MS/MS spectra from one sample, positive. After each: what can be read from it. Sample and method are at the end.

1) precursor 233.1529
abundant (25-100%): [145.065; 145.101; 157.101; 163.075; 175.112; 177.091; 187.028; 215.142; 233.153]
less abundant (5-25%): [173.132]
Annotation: Small ions: 173.132 C13H17+, 157.101 C12H13+, 145.101 C11H13+. No formula scored well. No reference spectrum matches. tR 3.1 min.

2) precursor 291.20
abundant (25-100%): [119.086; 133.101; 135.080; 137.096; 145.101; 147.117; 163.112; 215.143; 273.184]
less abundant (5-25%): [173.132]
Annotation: No formula scored well. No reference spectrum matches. tR 3.1 min.

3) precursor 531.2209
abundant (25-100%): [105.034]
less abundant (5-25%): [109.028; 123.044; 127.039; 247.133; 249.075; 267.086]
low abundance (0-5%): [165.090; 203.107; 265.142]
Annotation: Small ions: 127.039 C6H7O3+, 123.044 C7H7O2+, 109.028 C6H5O2+. No formula scored well. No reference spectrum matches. tR 3.2 min.

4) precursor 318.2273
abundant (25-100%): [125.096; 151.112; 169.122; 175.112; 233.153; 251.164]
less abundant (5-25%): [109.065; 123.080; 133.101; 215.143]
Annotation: Small ions: 169.122 C10H17O2+, 125.096 C8H13O+, 109.065 C7H9O+. No formula scored well. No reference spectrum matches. tR 3.2 min.

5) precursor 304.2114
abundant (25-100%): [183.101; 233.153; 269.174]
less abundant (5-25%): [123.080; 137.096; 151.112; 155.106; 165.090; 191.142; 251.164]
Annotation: No formula scored well. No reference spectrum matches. tR 3.2 min.

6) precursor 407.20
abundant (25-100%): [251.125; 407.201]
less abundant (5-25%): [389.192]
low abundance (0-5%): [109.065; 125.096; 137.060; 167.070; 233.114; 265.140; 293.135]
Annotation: Small ions: 125.096 C8H13O+, 109.065 C7H9O+. No formula scored well. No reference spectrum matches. tR 3.2 min.

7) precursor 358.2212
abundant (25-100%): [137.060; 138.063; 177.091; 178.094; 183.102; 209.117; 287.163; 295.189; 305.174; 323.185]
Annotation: No formula scored well. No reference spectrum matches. tR 3.2 min.

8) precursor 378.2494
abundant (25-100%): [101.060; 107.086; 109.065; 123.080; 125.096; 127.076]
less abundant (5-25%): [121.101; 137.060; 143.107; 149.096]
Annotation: Small ions: 125.096 C8H13O+, 123.080 C8H11O+, 109.065 C7H9O+, 107.086 C8H11+, 101.060 C5H9O2+. No formula scored well. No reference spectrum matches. tR 3.2 min.

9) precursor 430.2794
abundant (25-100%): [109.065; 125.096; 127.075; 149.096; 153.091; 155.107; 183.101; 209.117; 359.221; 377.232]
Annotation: Small ions: 155.107 C9H15O2+, 127.075 C7H11O2+, 125.096 C8H13O+, 109.065 C7H9O+. No formula scored well. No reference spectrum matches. tR 3.2 min.

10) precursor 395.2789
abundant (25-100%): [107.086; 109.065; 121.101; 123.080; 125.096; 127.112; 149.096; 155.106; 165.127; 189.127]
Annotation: Small ions: 165.127 C11H17O+, 155.106 C9H15O2+, 127.112 C8H15O+, 125.096 C8H13O+, 107.086 C8H11+. No formula scored well. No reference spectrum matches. tR 3.2 min.

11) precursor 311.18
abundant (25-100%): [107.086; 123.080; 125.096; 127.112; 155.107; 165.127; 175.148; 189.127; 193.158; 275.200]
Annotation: Small ions: 155.107 C9H15O2+, 127.112 C8H15O+, 125.096 C8H13O+, 123.080 C8H11O+, 107.086 C8H11+. No formula scored well. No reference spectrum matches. tR 3.2 min.

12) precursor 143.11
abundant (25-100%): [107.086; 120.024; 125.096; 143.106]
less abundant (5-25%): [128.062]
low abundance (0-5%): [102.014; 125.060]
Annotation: No formula scored well. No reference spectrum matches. tR 3.3 min.

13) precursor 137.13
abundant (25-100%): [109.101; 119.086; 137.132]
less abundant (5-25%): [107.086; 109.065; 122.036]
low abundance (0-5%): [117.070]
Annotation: No formula scored well. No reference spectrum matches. tR 3.3 min.

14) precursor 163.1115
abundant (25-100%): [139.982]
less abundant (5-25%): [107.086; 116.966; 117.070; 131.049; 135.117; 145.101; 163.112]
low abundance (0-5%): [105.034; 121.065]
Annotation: Small ions: 145.101 C11H13+, 135.117 C10H15+, 117.070 C9H9+, 107.086 C8H11+. No formula scored well. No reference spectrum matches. tR 3.3 min.

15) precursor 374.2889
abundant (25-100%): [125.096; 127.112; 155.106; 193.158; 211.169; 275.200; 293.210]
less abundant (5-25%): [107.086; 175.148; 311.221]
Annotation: Small ions: 155.106 C9H15O2+, 127.112 C8H15O+, 125.096 C8H13O+, 107.086 C8H11+. No formula scored well. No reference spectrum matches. tR 3.3 min.

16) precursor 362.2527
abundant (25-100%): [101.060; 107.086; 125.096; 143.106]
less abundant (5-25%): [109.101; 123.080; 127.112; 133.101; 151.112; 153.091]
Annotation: Small ions: 143.106 C8H15O2+, 125.096 C8H13O+, 123.080 C8H11O+, 107.086 C8H11+, 101.060 C5H9O2+. No formula scored well. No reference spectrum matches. tR 3.3 min.

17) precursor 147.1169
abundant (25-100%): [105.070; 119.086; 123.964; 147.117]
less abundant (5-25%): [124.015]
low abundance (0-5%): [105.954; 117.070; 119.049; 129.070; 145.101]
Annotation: Small ions: 119.086 C9H11+, 117.070 C9H9+, 105.070 C8H9+. No formula scored well. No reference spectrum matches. tR 3.4 min.

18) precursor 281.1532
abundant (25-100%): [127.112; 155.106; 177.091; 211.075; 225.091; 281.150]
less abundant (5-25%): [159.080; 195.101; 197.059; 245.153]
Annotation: Small ions: 127.112 C8H15O+. No formula scored well. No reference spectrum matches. tR 3.4 min.

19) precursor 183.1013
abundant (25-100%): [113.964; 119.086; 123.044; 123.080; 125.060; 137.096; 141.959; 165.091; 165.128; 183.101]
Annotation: Small ions: 137.096 C9H13O+, 125.060 C7H9O2+, 123.080 C8H11O+, 123.044 C7H7O2+, 119.086 C9H11+. No formula scored well. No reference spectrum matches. tR 3.4 min.

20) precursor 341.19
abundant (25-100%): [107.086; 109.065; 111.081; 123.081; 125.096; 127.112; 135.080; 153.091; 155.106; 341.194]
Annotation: Small ions: 155.106 C9H15O2+, 135.080 C9H11O+, 127.112 C8H15O+, 125.096 C8H13O+, 107.086 C8H11+. No formula scored well. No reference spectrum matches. tR 3.4 min.

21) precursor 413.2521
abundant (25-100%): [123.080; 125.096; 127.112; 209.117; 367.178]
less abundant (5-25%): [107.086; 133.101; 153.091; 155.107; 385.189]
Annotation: Small ions: 155.107 C9H15O2+, 127.112 C8H15O+, 125.096 C8H13O+, 123.080 C8H11O+, 107.086 C8H11+. No formula scored well. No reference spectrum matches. tR 3.4 min.

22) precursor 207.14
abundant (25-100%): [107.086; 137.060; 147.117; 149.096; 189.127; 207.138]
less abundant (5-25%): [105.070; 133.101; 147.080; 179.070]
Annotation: Small ions: 107.086 C8H11+, 105.070 C8H9+. No formula scored well. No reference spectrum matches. tR 3.4 min.

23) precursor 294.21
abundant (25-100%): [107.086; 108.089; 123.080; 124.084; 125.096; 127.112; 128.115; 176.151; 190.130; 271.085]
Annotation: No formula scored well. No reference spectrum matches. tR 3.4 min.

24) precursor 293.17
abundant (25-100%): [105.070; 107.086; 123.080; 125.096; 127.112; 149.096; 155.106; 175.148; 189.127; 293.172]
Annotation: Small ions: 149.096 C10H13O+, 127.112 C8H15O+, 125.096 C8H13O+, 123.080 C8H11O+, 107.086 C8H11+. No formula scored well. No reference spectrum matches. tR 3.4 min.

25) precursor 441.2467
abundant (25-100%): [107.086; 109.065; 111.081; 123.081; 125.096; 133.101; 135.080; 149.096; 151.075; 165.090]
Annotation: Small ions: 125.096 C8H13O+, 123.081 C8H11O+, 111.081 C7H11O+, 109.065 C7H9O+, 107.086 C8H11+. No formula scored well. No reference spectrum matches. tR 3.4 min.

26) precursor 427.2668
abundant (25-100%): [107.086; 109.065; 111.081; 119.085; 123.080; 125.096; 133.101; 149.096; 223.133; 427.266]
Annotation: Small ions: 149.096 C10H13O+, 125.096 C8H13O+, 123.080 C8H11O+, 109.065 C7H9O+, 107.086 C8H11+. No formula scored well. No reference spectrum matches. tR 3.5 min.

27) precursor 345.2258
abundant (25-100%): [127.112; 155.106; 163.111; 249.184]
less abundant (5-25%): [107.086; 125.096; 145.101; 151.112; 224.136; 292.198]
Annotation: Small ions: 163.111 C11H15O+, 151.112 C10H15O+, 127.112 C8H15O+, 125.096 C8H13O+, 107.086 C8H11+. No formula scored well. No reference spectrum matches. tR 3.5 min.

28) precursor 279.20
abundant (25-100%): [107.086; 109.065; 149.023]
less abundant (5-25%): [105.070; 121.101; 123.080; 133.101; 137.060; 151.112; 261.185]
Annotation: No formula scored well. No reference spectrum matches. tR 3.5 min.

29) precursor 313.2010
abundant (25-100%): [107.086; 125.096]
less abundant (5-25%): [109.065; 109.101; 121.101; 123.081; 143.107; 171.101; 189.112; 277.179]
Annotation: Small ions: 143.107 C8H15O2+, 125.096 C8H13O+, 109.101 C8H13+, 109.065 C7H9O+, 107.086 C8H11+. No formula scored well. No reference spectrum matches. tR 3.5 min.

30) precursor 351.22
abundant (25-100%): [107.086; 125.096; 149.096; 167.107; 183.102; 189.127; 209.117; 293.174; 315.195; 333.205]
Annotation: Small ions: 149.096 C10H13O+, 125.096 C8H13O+, 107.086 C8H11+. No formula scored well. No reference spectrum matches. tR 3.5 min.

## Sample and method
Listed for the study as a whole: Homo sapiens, Felis catus
Acquired on: qExactive
Study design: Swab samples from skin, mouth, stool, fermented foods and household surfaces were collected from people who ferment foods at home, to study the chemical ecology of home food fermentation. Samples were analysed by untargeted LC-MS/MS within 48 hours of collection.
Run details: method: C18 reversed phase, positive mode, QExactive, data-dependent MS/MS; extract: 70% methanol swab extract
Title: Fermentation Festival Samples GNPS
